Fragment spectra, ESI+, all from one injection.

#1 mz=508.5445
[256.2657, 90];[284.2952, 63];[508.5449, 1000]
Likely formula C34H69NO ([M+H]+, ion C34H70NO+). Eluted at 9.7 min.

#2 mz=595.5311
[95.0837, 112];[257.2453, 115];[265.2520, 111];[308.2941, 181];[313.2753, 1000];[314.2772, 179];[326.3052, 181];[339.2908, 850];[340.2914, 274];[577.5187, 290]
Precursor loses H2O to 577.5187. Formula: undetermined. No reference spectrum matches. Eluted at 10.5 min.

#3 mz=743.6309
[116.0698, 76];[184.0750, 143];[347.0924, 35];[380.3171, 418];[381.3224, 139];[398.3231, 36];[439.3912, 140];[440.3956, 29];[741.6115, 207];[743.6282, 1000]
By mass alone: 116.0698 C5H10NO2+. Formula: undetermined. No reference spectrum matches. Eluted at 9.6 min.

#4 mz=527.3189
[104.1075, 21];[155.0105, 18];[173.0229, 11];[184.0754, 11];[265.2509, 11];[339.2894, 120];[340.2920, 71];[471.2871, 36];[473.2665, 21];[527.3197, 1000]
By mass alone: 104.1075 C5H14NO+. Formula: undetermined. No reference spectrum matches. Eluted at 6.9 min.

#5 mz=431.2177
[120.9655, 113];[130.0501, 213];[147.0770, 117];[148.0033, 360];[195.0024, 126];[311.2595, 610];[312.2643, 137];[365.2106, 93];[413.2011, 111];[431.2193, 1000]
Composition C19H37NaO7P+; not identified further. Eluted at 6.9 min.

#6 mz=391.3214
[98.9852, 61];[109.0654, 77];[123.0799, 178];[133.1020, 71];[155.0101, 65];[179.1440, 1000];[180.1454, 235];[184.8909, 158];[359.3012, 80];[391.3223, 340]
By mass alone: 133.1020 C10H13+, 109.0654 C7H9O+. Formula: undetermined. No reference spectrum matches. Eluted at 8.8 min.

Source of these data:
Source: Kyphosus vaigiensis
Acquired on: maXis
Preparation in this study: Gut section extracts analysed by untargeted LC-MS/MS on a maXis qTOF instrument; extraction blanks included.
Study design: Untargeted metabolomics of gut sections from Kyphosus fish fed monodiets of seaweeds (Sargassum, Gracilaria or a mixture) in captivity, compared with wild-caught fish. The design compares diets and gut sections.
Sample metadata: setting: farmed; material: gut (foregut or midgut); treatment: Gracilaria diet
Dataset: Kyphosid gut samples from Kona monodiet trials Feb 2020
